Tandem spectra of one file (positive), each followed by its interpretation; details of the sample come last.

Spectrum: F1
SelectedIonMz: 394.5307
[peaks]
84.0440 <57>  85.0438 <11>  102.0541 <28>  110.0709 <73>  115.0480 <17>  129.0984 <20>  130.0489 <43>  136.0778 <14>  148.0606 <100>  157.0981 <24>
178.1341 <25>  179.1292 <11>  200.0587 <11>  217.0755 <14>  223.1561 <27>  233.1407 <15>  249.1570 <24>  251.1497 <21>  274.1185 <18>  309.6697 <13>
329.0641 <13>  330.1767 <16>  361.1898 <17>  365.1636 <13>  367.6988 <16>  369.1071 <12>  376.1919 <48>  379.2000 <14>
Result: Fragments with one fitting formula: 102.0541 C4H8NO2+. It comes off at 1.5 min.

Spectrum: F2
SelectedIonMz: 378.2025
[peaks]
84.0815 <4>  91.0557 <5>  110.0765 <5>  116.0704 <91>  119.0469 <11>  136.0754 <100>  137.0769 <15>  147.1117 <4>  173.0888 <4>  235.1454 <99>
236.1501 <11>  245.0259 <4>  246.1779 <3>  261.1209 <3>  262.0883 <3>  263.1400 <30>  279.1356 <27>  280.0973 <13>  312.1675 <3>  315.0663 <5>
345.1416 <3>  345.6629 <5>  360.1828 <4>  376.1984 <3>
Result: Tentatively Tyr-Val-Pro, CC(C)C(NC(=O)C(N)Cc1ccc(O)cc1)C(=O)N1CCCC1C(=O)O or a related isomer (C19H27N3O5, [M+H]+). Class: Carboxylic acids and derivatives. It comes off at 1.6 min.
Peaks: 279.1356 C14H19N2O4+ (loss of C5H9NO); 263.1400 C14H19N2O3+; 235.1454 C13H19N2O2+; 147.1117 C6H15N2O2+; 136.0754 C8H10NO+; 116.0704 C5H10NO2+; 91.0557 C7H7+; 84.0815 C5H10N+
Chance of each structure for C19H27N3O5 [M+H]+: Val-Tyr-Pro, CC(C)C(N)C(=O)NC(Cc1ccc(O)cc1)C(=O)N1CCCC1C(=O)O: 0.27; Tyr-Val-Pro, CC(C)C(NC(=O)C(N)Cc1ccc(O)cc1)C(=O)N1CCCC1C(=O)O: 0.20; not listed: 0.53

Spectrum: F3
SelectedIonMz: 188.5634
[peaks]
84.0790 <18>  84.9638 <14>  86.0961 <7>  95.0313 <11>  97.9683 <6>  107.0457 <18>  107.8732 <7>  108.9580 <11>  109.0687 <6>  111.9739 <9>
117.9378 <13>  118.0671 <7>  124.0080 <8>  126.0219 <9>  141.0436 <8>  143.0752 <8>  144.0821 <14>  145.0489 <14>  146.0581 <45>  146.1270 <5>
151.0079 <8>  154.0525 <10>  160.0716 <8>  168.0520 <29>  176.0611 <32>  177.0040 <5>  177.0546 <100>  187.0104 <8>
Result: Unassigned. It comes off at 1.6 min.

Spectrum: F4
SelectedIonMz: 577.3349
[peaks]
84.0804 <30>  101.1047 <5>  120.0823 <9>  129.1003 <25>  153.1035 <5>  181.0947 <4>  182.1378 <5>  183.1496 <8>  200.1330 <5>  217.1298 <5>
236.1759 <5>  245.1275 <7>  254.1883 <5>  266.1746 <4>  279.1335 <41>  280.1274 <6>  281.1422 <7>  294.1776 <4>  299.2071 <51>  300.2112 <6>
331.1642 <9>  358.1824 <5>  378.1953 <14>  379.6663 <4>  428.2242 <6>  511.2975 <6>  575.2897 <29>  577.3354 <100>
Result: C28H45N6O7+; most likely C28H44N6O7 as [M+H]+. No structure assigned. A better scan would help confirm this. It comes off at 1.7 min.
Peaks: 577.3354 C28H45N6O7+ precursor; 511.2975 C27H39N6O4+ (loss of CH6O3); 378.1953 C14H28N5O7+; 358.1824 C17H28NO7+; 299.2071 C14H27N4O3+; 294.1776 C10H24N5O5+; 281.1422 C16H17N4O+; 266.1746 C15H24NO3+; 245.1275 C14H17N2O2+; 236.1759 C13H22N3O+; 217.1298 C8H17N4O3+; 183.1496 C10H19N2O+; 153.1035 C8H13N2O+; 120.0823 C8H10N+; 84.0804 C5H10N+

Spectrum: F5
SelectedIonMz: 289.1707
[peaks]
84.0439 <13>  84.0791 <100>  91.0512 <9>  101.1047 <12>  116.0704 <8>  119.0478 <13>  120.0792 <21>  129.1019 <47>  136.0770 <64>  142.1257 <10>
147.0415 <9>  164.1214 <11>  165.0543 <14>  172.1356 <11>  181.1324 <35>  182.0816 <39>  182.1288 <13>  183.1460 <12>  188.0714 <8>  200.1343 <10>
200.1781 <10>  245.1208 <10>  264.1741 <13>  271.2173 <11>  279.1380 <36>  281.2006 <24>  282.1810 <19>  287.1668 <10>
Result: Fragments with one fitting formula: 116.0704 C5H10NO2+, 84.0791 C5H10N+. It comes off at 1.7 min.

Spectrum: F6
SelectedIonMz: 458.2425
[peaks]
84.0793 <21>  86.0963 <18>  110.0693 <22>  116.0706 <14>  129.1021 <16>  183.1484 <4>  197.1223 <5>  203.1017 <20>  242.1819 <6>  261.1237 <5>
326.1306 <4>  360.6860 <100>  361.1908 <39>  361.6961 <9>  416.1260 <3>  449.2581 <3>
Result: Fragments with one fitting formula: 116.0706 C5H10NO2+, 86.0963 C5H12N+, 84.0793 C5H10N+. It comes off at 1.7 min.

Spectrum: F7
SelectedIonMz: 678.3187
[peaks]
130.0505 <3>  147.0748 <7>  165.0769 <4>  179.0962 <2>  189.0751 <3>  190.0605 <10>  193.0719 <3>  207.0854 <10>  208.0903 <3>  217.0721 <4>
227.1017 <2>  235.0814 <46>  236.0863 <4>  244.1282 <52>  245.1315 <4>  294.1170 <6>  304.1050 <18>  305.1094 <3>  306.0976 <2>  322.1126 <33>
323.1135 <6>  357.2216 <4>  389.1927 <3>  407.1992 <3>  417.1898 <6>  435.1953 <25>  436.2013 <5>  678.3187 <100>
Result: Best ion formula, uncertain: C29H44N9O10+. It comes off at 1.8 min.
Peaks: 678.3187 C29H44N9O10+ precursor; 190.0605 C9H8N3O2+; 130.0505 C5H8NO3+

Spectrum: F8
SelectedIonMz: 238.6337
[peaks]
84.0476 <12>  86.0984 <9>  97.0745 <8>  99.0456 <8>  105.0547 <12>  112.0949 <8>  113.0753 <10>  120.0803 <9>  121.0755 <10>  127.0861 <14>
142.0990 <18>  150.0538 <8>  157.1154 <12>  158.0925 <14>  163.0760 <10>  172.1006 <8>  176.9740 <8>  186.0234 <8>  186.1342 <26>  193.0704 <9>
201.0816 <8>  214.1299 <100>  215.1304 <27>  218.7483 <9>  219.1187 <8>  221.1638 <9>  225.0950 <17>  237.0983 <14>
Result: No confident match or formula. It comes off at 1.8 min.

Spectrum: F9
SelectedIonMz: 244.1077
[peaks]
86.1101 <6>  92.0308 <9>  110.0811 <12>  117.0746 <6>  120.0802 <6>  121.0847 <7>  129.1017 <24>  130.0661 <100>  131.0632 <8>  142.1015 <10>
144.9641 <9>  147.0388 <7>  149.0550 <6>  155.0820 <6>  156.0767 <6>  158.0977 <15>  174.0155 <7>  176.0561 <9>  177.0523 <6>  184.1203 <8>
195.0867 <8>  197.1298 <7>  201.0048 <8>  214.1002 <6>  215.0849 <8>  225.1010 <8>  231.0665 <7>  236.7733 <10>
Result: Best ion formula, uncertain: C13H14N3O2+. A better scan would help confirm this. It comes off at 1.8 min.
Peaks: 158.0977 C11H12N+ (loss of C2H2N2O2); 156.0767 C6H10N3O2+ (loss of C7H4); 155.0820 C7H11N2O2+ (loss of C6H3N); 130.0661 C9H8N+; 120.0802 C8H10N+

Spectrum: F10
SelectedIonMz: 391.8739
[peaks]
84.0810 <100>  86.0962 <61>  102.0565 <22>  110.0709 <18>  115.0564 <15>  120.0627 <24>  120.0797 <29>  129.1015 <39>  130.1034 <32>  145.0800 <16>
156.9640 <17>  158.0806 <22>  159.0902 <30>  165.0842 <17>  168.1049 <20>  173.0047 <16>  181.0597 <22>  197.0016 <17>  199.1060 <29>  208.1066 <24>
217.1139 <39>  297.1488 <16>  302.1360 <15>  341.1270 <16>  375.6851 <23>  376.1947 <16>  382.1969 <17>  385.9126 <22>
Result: Fragments with one fitting formula: 102.0565 C4H8NO2+, 86.0962 C5H12N+, 84.0810 C5H10N+. It comes off at 1.9 min.

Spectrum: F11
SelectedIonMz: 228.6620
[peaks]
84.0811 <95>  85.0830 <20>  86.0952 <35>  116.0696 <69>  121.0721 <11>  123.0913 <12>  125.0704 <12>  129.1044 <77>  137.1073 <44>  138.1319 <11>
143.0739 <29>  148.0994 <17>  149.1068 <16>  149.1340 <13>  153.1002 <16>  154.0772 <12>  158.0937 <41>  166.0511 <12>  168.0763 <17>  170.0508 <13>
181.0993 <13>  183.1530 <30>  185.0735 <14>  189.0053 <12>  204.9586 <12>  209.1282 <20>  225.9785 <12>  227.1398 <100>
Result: No confident match or formula. It comes off at 1.9 min.

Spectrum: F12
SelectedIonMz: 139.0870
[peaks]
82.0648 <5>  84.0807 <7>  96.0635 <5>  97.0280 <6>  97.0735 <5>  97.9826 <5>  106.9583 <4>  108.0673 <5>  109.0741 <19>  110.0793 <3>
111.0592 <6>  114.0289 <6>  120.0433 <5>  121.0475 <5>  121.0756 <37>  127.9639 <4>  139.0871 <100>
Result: C7H11N2O+; most likely C7H10N2O as [M+H]+. No structure assigned. It comes off at 1.9 min.

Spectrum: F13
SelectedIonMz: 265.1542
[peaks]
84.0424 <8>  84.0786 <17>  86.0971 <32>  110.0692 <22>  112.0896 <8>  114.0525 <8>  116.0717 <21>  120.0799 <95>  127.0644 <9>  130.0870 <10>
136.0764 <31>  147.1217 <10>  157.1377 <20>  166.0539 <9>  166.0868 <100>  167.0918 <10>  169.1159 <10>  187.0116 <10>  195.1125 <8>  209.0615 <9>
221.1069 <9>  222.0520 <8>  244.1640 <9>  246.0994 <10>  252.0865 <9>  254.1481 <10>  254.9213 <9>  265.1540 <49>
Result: C14H21N2O3+; most likely C14H20N2O3 as [M+H]+. No structure assigned. A better scan would help confirm this. It comes off at 1.9 min.
Peaks: 265.1540 C14H21N2O3+ precursor; 195.1125 C10H15N2O2+ (loss of C4H6O); 166.0868 C9H12NO2+ (loss of C5H9NO); 136.0764 C8H10NO+; 130.0870 C6H12NO2+; 120.0799 C8H10N+; 116.0717 C5H10NO2+; 86.0971 C5H12N+

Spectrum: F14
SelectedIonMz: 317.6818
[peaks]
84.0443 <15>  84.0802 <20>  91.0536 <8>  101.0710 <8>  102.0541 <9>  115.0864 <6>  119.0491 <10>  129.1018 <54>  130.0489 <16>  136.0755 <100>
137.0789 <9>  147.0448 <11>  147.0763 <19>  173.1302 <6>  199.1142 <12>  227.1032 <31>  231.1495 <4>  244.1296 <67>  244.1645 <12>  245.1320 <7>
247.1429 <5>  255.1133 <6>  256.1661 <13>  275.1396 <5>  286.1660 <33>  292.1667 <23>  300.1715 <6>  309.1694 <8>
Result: Fragments with one fitting formula: 115.0864 C5H11N2O+, 102.0541 C4H8NO2+, 101.0710 C4H9N2O+, 84.0802 C5H10N+. It comes off at 2.0 min.

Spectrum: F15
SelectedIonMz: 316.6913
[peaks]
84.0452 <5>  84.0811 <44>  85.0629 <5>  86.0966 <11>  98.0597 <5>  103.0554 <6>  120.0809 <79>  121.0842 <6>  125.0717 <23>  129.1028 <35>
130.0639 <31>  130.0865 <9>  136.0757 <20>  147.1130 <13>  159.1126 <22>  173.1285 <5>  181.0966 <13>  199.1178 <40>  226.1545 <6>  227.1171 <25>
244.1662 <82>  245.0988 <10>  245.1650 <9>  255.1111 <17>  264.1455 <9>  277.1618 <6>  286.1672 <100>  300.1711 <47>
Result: Fragments with one fitting formula: 86.0966 C5H12N+, 84.0811 C5H10N+. It comes off at 2.1 min.

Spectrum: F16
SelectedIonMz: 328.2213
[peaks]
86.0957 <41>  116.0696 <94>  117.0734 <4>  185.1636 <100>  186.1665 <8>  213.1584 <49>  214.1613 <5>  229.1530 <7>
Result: Tentatively Ile-Val-Pro, CCC(C)C(N)C(=O)NC(C(=O)N1CCCC1C(=O)O)C(C)C or a related isomer (C16H29N3O4, [M+H]+). Class: Carboxylic acids and derivatives. It comes off at 2.1 min.
Peaks: 229.1530 C11H21N2O3+ (loss of C5H9NO); 213.1584 C11H21N2O2+; 185.1636 C10H21N2O+; 116.0696 C5H10NO2+; 86.0957 C5H12N+
Chance of each structure for C16H29N3O4 [M+H]+: Val-Leu-Pro, CC(C)CC(NC(=O)C(N)C(C)C)C(=O)N1CCCC1C(=O)O: 0.29; Val-Ile-Pro, CCC(C)C(NC(=O)C(N)C(C)C)C(=O)N1CCCC1C(=O)O: 0.14; Ile-Val-Pro, CCC(C)C(N)C(=O)NC(C(=O)N1CCCC1C(=O)O)C(C)C: 0.06; Leu-Val-Pro, CC(C)CC(N)C(=O)NC(C(=O)N1CCCC1C(=O)O)C(C)C: 0.05; not listed: 0.46

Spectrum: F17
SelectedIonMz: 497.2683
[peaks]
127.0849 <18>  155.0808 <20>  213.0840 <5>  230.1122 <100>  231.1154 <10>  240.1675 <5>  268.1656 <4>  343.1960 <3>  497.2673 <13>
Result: Tentatively CCC(C)C(NC(=O)C1CCCN1C(=O)CN)C(=O)N1CCCC1C(=O)NC(CC(N)=O)C(=O)O or a related isomer (C22H36N6O7, [M+H]+). Class: Polypeptides. It comes off at 2.1 min.
Peaks: 497.2673 C22H37N6O7+ precursor; 268.1656 C13H22N3O3+; 240.1675 C7H22N5O4+; 230.1122 C9H16N3O4+; 213.0840 C4H13N4O6+; 155.0808 C7H11N2O2+
Chance of each structure for C22H36N6O7 [M+H]+: CCC(C)C(NC(=O)C1CCCN1C(=O)CN)C(=O)N1CCCC1C(=O)NC(CC(N)=O)C(=O)O: 0.30; CC(C)CC(NC(=O)C1CCCN1C(=O)CN)C(=O)N1CCCC1C(=O)NC(CC(N)=O)C(=O)O (in silico): 0.10; not listed: 0.60

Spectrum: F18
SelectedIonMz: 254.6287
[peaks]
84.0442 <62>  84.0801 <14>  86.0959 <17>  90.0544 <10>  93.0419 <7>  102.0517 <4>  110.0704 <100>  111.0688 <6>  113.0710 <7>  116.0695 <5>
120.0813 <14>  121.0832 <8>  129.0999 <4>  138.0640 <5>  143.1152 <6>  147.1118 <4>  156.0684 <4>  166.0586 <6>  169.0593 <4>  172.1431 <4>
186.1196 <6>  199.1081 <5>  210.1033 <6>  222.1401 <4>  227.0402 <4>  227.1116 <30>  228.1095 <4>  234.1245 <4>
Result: Unknown. It comes off at 2.2 min.

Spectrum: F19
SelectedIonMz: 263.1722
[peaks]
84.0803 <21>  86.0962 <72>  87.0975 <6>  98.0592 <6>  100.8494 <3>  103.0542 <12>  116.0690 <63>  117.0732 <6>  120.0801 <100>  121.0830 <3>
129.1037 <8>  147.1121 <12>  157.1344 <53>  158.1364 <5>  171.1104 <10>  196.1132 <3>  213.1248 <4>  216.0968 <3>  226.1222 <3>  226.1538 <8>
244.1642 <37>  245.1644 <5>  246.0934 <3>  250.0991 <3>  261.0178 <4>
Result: Fragments with one fitting formula: 129.1037 C6H13N2O+, 116.0690 C5H10NO2+, 86.0962 C5H12N+, 84.0803 C5H10N+. It comes off at 2.2 min.

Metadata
Source given for the study: Escherichia coli
Acquired on: maXis 4G
Sample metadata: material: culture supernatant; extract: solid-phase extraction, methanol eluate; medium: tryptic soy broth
Data set: AMG Bloom Attack
Repository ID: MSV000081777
